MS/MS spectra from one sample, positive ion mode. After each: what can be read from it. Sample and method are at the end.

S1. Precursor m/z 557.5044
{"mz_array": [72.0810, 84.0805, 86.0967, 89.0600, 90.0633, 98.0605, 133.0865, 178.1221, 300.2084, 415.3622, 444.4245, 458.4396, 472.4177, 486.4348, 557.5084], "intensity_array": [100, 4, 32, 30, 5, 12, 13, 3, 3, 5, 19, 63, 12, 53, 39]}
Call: By mass alone: 98.0605 C5H8NO+, 89.0600 C4H9O2+, 86.0967 C5H12N+, 72.0810 C4H10N+. tR 1102 s.

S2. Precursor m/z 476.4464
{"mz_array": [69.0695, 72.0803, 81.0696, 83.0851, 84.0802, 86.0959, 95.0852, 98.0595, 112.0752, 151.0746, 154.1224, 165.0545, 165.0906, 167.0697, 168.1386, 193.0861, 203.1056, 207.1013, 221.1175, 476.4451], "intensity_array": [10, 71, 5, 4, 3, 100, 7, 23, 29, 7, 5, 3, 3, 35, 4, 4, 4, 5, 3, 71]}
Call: By mass alone: 112.0752 C6H10NO+, 98.0595 C5H8NO+, 86.0959 C5H12N+, 72.0803 C4H10N+, 69.0695 C5H9+. tR 1103 s.

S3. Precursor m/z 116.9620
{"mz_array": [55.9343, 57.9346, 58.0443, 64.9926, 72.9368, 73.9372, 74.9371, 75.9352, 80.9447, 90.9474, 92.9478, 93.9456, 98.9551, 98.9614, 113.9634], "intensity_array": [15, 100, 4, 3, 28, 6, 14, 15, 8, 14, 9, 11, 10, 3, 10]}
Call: Likely inorganic or metal-containing ion. tR 1128 s.

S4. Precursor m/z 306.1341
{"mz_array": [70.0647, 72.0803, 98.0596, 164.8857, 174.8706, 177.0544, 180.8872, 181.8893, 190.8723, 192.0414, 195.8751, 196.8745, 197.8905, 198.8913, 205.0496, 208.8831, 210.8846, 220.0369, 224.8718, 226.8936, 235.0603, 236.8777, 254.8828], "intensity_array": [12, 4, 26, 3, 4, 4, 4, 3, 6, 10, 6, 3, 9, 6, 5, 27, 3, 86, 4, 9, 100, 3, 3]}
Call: Assigned ions: 235.0603 C12H11O5+, 98.0596 C5H8NO+, 70.0647 C4H8N+. [M+H]+ of C16H19NO5; a weak lead is COc1c(C=CC(=O)N2CCCC2)cc2c(c1OC)OCO2 or something close to it. tR 1125 s.
Ranked candidates for C16H19NO5 [M+H]+: COc1c(C=CC(=O)N2CCCC2)cc2c(c1OC)OCO2 0.15 | COc1cc(C=CC(=O)N2CCCC2)c(OC)c2c1OCO2 0.08 | COc1c(C(=O)C=CN(C)C)c(OC)c2ccoc2c1OC 0.05 | none of these 0.72

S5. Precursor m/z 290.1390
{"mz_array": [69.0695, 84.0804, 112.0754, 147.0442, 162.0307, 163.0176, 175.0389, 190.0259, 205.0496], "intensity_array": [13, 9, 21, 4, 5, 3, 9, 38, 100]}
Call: Main product ions: 205.0496 C11H9O4+, 175.0389 C10H7O3+, 112.0754 C6H10NO+, 84.0804 C5H10N+, 69.0695 C5H9+. [M+H]+ of C16H19NO4; a weak lead is COc1cc2c(cc1C=CC(=O)N1CCCCC1)OCO2 or something close to it. tR 1104 s.
Ranked candidates for C16H19NO4 [M+H]+: COc1cc2c(cc1C=CC(=O)N1CCCCC1)OCO2 0.40 | COc1cc(C=CC(=O)N2CCCCC2)cc2c1OCO2 0.04 | none of these 0.56

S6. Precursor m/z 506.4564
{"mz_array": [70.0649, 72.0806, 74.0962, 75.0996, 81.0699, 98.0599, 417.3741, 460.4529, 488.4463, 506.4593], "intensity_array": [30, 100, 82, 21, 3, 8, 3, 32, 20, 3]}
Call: Losses from the precursor: H2O to 488.4463. By mass alone: 98.0599 C5H8NO+, 74.0962 C4H12N+, 72.0806 C4H10N+, 70.0649 C4H8N+. tR 1092 s.

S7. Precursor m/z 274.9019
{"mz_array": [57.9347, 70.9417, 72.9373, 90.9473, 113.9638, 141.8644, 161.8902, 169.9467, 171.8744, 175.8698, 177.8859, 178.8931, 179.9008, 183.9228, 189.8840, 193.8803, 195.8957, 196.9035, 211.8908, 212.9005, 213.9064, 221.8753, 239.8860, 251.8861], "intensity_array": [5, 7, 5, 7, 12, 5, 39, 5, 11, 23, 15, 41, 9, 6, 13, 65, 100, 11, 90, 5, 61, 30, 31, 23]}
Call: Likely inorganic or metal-containing ion. tR 1126 s.

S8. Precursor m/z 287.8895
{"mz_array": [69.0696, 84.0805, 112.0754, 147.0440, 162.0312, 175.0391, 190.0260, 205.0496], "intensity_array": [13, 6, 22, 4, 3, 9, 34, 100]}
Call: Likely inorganic or metal-containing ion. This scan alone may not settle the call. tR 1132 s.

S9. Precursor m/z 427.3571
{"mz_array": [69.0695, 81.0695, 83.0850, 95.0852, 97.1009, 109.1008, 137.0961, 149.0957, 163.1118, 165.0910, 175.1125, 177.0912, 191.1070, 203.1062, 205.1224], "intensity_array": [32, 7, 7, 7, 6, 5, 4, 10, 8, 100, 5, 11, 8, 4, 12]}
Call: Main product ions: 205.1224 C13H17O2+, 177.0912 C11H13O2+, 165.0910 C10H13O2+, 69.0695 C5H9+. [M+H]+ of C29H46O2; a weak lead is CC(C)=CCCC(C)=CCCC(C)CCCC1(C)CCc2c(C)c(O)c(C)c(C)c2O1 or something close to it. Likely class: Prenol lipids. tR 1099 s.
Ranked candidates for C29H46O2 [M+H]+: CC(C)=CCCC(C)=CCCC(C)CCCC1(C)CCc2c(C)c(O)c(C)c(C)c2O1 0.30 | none of these 0.70

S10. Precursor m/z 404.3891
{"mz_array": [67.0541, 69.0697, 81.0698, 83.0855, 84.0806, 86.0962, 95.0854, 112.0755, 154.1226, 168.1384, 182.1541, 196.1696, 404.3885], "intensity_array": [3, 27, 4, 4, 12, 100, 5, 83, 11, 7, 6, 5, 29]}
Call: Fragments: 112.0755 C6H10NO+, 86.0962 C5H12N+, 84.0806 C5H10N+, 69.0697 C5H9+. Ion C27H50NO+, likely [M+H]+ of C27H49NO; structure open. tR 1103 s.

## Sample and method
Species: Piper
Acquired on: Orbitrap ID-X
Preparation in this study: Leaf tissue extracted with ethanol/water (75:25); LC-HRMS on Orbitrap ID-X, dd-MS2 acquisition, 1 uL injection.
Material: leaf
Extract: ethanol/water 75:25
Method: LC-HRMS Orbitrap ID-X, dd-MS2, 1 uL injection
Data set: Piper Plants LC-HRMS Screening
